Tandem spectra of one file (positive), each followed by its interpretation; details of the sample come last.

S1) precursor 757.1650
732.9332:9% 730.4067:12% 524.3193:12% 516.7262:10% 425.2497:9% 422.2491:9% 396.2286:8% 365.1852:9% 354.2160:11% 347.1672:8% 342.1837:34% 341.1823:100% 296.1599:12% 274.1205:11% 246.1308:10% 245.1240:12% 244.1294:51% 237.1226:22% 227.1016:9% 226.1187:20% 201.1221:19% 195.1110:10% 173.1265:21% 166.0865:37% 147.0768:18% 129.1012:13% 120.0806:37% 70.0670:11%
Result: By mass alone: 70.0670 C4H8N+. Retention 4.2 min.

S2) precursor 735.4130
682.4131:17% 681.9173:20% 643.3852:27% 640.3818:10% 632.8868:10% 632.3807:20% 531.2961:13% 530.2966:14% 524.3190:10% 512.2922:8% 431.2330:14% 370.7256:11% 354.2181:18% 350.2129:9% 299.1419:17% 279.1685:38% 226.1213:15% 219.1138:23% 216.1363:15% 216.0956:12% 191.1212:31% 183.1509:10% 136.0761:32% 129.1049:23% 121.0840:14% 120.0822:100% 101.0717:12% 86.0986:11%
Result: By mass alone: 101.0717 C4H9N2O+. Retention 4.4 min.

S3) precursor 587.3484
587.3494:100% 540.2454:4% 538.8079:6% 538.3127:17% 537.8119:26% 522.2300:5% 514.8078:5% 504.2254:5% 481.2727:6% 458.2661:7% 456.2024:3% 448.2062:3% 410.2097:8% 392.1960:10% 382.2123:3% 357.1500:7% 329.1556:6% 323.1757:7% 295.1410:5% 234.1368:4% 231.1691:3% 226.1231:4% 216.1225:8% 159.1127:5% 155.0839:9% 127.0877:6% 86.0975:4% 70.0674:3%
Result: By mass alone: 86.0975 C5H12N+. Retention 4.5 min.

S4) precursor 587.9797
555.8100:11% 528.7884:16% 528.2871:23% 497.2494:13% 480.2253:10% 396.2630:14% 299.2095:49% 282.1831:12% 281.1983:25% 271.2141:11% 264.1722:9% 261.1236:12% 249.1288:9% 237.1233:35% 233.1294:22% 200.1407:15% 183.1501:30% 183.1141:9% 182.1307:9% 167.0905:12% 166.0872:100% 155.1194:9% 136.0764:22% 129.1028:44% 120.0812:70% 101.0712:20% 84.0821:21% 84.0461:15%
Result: By mass alone: 101.0712 C4H9N2O+, 84.0821 C5H10N+, 84.0461 C4H6NO+. Retention 3.9 min.

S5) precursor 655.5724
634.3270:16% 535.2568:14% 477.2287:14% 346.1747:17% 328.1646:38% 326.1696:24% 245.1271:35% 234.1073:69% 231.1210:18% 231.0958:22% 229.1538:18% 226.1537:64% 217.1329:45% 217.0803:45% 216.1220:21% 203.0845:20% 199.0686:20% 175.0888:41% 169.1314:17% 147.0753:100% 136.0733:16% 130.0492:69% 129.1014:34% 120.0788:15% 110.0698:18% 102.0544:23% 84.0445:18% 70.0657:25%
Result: By mass alone: 147.0753 C5H11N2O3+, 102.0544 C4H8NO2+, 70.0657 C4H8N+. Retention 3.9 min.

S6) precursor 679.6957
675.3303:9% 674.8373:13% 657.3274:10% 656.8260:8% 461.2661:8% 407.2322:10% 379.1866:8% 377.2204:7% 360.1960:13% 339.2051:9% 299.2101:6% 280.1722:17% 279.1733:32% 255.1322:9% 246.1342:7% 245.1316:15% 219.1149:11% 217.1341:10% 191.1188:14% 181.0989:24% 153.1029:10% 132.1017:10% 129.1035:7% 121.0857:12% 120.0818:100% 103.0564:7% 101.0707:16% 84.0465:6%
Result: By mass alone: 101.0707 C4H9N2O+. Retention 4.3 min.

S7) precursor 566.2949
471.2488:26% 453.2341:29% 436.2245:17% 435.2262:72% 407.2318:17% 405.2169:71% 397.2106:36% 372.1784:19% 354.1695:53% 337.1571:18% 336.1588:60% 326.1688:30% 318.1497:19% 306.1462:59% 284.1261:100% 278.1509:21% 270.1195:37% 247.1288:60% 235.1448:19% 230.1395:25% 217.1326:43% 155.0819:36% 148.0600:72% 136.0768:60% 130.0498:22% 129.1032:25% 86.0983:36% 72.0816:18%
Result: By mass alone: 86.0983 C5H12N+, 72.0816 C4H10N+. Retention 4.0 min.

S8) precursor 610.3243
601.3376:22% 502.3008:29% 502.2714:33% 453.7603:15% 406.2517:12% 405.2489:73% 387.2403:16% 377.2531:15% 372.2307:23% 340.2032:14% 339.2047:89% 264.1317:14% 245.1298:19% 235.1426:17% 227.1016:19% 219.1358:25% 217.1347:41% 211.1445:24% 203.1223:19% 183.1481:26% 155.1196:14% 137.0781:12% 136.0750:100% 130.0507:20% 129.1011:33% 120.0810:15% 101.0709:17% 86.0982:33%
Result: By mass alone: 101.0709 C4H9N2O+, 86.0982 C5H12N+. Retention 4.2 min.

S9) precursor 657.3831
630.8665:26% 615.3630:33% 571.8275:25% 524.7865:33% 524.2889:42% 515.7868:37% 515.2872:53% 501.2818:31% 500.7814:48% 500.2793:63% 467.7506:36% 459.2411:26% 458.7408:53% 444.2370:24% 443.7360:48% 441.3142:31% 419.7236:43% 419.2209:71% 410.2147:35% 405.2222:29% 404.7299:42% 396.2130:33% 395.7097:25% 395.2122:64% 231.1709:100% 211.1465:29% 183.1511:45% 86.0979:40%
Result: Ion formula probably C28H54N6NaO10+. This spectrum alone may not be enough to confirm it. Estimated probability 0.63. Retention 4.5 min.
Peak assignments: 183.1511 = C10H19N2O+ | 86.0979 = C5H12N+

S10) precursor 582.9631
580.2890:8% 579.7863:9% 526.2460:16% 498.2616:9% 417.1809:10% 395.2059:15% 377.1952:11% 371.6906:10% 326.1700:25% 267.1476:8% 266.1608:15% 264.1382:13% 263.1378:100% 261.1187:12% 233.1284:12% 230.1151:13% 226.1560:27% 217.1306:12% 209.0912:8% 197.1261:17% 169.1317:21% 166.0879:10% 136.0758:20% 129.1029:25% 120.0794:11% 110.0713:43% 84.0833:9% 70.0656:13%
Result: By mass alone: 70.0656 C4H8N+. Retention 4.1 min.

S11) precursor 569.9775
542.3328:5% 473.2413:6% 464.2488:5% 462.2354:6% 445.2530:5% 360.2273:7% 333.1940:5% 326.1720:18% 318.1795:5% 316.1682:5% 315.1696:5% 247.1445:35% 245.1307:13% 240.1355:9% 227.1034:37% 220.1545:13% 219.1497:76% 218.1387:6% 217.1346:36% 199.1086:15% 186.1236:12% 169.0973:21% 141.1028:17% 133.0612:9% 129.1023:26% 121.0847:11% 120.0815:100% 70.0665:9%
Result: By mass alone: 120.0815 C8H10N+, 70.0665 C4H8N+. Retention 4.3 min.

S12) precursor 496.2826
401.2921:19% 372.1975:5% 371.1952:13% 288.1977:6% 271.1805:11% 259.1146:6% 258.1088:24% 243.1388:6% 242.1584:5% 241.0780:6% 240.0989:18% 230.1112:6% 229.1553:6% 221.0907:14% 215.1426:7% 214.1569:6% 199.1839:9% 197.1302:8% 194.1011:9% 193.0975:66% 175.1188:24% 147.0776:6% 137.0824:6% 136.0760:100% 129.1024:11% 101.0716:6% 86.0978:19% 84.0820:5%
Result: By mass alone: 101.0716 C4H9N2O+, 86.0978 C5H12N+. Retention 4.2 min.

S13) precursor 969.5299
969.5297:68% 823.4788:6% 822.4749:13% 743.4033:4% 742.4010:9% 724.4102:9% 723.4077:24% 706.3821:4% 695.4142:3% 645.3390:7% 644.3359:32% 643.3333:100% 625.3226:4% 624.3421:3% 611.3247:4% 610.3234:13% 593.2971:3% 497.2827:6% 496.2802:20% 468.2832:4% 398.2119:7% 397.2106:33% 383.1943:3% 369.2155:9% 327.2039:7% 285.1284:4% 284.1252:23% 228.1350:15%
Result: [M+H]+ of C43H72N10O15; a weak lead is CCC(C)C(NC(=O)C(CCC(=O)O)NC(=O)CNC(=O)C1CCCN1C(=O)C(NC(=O)C(CC(N)=O)NC(=O)C(N)CC(C)C)C(C)C)C(=O)NC(C(=O)NC(CCC(=O)O)C(=O)O)C(C)C or something close to it. Estimated probability 0.51. Retention 4.0 min.
Peak assignments: 969.5297 = precursor | 228.1350 = C10H18N3O3+

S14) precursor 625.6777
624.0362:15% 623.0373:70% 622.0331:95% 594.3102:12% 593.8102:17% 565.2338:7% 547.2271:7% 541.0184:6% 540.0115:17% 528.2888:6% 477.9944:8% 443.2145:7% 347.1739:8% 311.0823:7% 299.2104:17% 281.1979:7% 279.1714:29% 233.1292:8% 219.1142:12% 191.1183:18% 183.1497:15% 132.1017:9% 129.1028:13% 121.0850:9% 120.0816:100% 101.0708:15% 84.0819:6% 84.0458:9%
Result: By mass alone: 101.0708 C4H9N2O+, 84.0819 C5H10N+, 84.0458 C4H6NO+. Retention 4.4 min.

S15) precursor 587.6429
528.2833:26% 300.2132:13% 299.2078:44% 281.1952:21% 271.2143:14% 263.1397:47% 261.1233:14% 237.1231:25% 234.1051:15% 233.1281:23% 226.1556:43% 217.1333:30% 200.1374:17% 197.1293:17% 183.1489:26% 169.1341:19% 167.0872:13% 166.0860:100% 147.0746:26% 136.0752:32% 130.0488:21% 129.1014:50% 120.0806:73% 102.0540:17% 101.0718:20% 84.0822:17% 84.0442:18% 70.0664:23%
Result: By mass alone: 102.0540 C4H8NO2+, 101.0718 C4H9N2O+, 84.0822 C5H10N+, 70.0664 C4H8N+. Retention 4.0 min.

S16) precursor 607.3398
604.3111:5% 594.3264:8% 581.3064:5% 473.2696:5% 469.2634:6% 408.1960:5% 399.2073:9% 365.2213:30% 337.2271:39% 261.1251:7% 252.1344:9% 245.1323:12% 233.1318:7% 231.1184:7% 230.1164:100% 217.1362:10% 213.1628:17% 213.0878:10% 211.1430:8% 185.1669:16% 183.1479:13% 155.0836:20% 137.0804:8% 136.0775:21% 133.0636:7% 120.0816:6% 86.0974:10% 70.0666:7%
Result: By mass alone: 86.0974 C5H12N+, 70.0666 C4H8N+. Retention 4.5 min.

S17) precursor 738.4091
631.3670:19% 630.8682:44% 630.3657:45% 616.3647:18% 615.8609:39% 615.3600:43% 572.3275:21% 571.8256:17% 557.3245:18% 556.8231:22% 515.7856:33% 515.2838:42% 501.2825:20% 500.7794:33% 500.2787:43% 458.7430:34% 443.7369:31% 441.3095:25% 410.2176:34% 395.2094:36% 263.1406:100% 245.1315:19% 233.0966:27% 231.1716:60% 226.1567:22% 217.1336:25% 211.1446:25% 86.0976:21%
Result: By mass alone: 86.0976 C5H12N+. Retention 4.5 min.

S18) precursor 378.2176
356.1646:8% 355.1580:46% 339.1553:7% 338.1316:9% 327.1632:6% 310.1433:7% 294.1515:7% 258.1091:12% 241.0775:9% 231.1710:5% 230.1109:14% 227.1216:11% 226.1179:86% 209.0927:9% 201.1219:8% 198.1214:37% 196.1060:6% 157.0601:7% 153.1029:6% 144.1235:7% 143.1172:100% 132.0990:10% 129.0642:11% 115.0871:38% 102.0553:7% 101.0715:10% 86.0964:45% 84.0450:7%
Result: By mass alone: 115.0871 C5H11N2O+, 102.0553 C4H8NO2+, 101.0715 C4H9N2O+, 86.0964 C5H12N+, 84.0450 C4H6NO+. Retention 4.0 min.

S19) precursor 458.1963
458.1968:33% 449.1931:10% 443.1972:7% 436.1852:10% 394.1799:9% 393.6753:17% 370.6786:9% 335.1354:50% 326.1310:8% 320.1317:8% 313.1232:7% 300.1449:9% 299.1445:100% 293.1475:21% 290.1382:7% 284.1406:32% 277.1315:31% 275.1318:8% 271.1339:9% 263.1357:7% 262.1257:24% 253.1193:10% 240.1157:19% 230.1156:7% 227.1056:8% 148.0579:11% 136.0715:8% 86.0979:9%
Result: Ranked ion formulas (unconfirmed): C21H33NO8P+, score 0.10. By mass alone: 86.0979 C5H12N+. Retention 3.9 min.

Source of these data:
Source given for the study: food fermentation metagenome
MS platform: maXis
Sample metadata: method: C18 RP-UHPLC, positive mode, maXis Impact; material: yogurt_cow; food item: yogurt, plain, fat free; extract: ethanol
Data set: GFOP - Food - Plate6 chocolate tea egg
Repository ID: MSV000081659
